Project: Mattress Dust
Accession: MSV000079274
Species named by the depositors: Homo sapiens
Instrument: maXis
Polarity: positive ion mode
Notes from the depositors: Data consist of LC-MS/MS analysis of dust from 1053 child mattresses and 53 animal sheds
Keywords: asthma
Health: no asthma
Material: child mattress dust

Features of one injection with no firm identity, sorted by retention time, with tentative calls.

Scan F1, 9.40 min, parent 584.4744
117.090|82 [C6H13O2+] 127.149|75 [C9H19+] 133.086|999 134.090|142 177.113|569 178.117|95 197.226|225 [C14H29+] 221.138|198 [C10H21O5+] 241.250|100 [C16H33O+] 283.174|93 [C12H27O7+] 285.278|371 [C18H37O2+] 286.281|76 329.307|115 371.228|277 [C16H35O9+] 372.231|92 567.448|329 [C30H63O9+] 568.448|146 [C29H62NO9+] 584.469|119 [precursor]
Assignment: Tentatively CCCCCCCCCCCCCCOCCOCCOCCOCCOCCOCCOCCOCCO or a related isomer (C30H62O9, [M+NH4]+). Likely class: Organooxygen compounds. Confidence 0.52.
Ranked candidates for C30H62O9 [M+NH4]+: CCCCCCCCCCCCCCOCCOCCOCCOCCOCCOCCOCCOCCO: 52%; other: 48%

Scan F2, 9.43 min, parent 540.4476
133.086|999 134.091|77 155.181|62 [C11H23+] 177.112|614 178.118|112 197.227|85 [C14H29+] 221.139|116 239.149|113 [C10H23O6+] 241.254|72 [C16H33O+] 283.177|83 285.277|183 [C18H37O2+] 327.200|239 [C14H31O8+] 329.303|86 457.352|188 458.348|171 523.420|213 [C28H59O8+] 524.429|112 525.435|55
Assignment: C28H62NO8+; most likely C28H58O8 as [M+NH4]+. No structure assigned. This scan alone may not settle the call. Confidence 0.84.
Ranked candidates for C28H58O8 [M+NH4]+: CCCCCCCCCCCCCCOCCOCCOCCOCCOCCOCCOCCO: 36%; other: 64%

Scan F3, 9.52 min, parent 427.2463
127.113|189 [C8H15O+] 171.005|77 189.016|498 301.142|999 302.144|205 315.121|165 [C16H20NaO5+] 316.122|58 319.164|52 427.246|584 [precursor]
Assignment: C24H36NaO5+; most likely C24H36O5 as [M+Na]+. No structure assigned. Confidence 0.86.
Ranked candidates for C24H36O5 [M+Na]+: 2-O-octanoyl 1-O-octyl benzene-1,2-dicarboxylate, CCCCCCCCOC(=O)c1ccccc1C(=O)OC(=O)CCCCCCC: 11%; CCCCC(CC)COC(=O)c1ccccc1C(=O)OCC(CC)CCC(C)=O (in silico): 6%; other: 83%

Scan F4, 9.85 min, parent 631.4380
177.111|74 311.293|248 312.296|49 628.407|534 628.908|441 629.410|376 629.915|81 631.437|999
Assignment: Tentative composition C32H64NaO10+.

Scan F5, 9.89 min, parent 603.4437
133.085|24 144.079|18 177.113|14 188.108|13 311.294|34 [C20H39O2+] 603.445|999 [precursor]
Assignment: C31H64NaO9+; most likely C31H64O9 as [M+Na]+. No structure assigned. This scan alone may not settle the call. Confidence 0.76.
Ranked candidates for C31H64O9 [M+Na]+: CCCCCCCCCCCCCOCCOCCOCCOCCOCCOCCOCCOCCOCC: 12%; CCCCCCCCCCCCCCCOCCOCCOCCOCCOCCOCCOCCOCCO: 4%; CCCCCCCCCCCCOCC(C)OCC(C)OCC(C)OCCOCCOCCOCCOCCO: 3%; other: 81%

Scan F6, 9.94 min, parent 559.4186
133.087|33 144.078|25 166.092|27 177.114|39 311.298|25 [C20H39O2+] 377.216|21 [C16H34NaO8+] 419.231|22 559.418|999 [precursor]
Assignment: C29H60NaO8+; most likely C29H60O8 as [M+Na]+. No structure assigned. Confidence 0.70.
Ranked candidates for C29H60O8 [M+Na]+: CCCCCCCCCCCCCOCCOCCOCCOCCOCCOCCOCCOCC: 36%; CCCCCCCCCCCCCCCOCCOCCOCCOCCOCCOCCOCCO: 15%; CCCCCCCCCCCCOCCOCCOCCOCCOCCCCCOCCOCCO: 4%; other: 45%

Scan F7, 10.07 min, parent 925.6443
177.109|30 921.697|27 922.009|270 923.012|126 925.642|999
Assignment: Tentative composition C46H94NaO16+. Another ion of the same compound would help confirm this.

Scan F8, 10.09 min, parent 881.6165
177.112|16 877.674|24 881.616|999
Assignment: Tentative composition C44H90NaO15+. Another ion of the same compound would help confirm this.
